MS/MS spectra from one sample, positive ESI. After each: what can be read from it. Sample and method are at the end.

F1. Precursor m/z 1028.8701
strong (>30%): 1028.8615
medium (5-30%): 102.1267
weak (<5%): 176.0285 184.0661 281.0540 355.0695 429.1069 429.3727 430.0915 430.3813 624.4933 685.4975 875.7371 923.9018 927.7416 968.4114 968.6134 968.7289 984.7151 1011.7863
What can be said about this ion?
Tentative composition C67H114NO6+. Retention time: 10.0 min.
Peak formulas, by exact mass: 429.3727 C29H49O2+; 430.3813 C29H50O2+•; 624.4933 C40H66NO4+; 927.7416 C61H99O6+ (C6H15N lost); 1028.8615 C67H114NO6+ (precursor)

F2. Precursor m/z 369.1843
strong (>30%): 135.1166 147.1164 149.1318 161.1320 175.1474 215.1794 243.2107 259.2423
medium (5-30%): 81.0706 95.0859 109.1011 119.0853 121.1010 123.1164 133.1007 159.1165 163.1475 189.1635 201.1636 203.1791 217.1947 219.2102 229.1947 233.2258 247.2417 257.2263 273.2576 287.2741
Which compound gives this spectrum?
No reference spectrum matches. Candidate ion formulas, none certain: C19H30O5P+ (score 0.41, explains 86%). By mass alone: 163.1475 C12H19+, 161.1320 C12H17+, 159.1165 C12H15+, 149.1318 C11H17+, 147.1164 C11H15+, 135.1166 C10H15+, 133.1007 C10H13+, 123.1164 C9H15+, 121.1010 C9H13+, 119.0853 C9H11+, 109.1011 C8H13+, 95.0859 C7H11+, 81.0706 C6H9+. Retention time: 10.6 min.

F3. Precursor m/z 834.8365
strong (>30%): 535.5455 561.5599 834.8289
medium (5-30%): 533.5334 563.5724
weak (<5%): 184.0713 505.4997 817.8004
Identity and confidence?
Tentative composition C54H108NO4+. Class: Fatty Acyls. Retention time: 11.4 min.
Peak formulas, by exact mass: 535.5455 C36H71O2+; 561.5599 C38H73O2+; 563.5724 C38H75O2+; 817.8004 C54H105O4+ (NH3 lost); 834.8289 C54H108NO4+ (precursor)

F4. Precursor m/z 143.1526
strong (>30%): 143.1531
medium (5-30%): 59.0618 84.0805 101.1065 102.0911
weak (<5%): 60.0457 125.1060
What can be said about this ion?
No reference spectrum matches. No confident formula. By mass alone: 101.1065 C5H13N2+, 84.0805 C5H10N+. Often a marker: 84.0805 (lysine or pipecolate immonium); isomers are possible. Retention time: 12.4 min.

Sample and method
Run type: pooled QC
Title: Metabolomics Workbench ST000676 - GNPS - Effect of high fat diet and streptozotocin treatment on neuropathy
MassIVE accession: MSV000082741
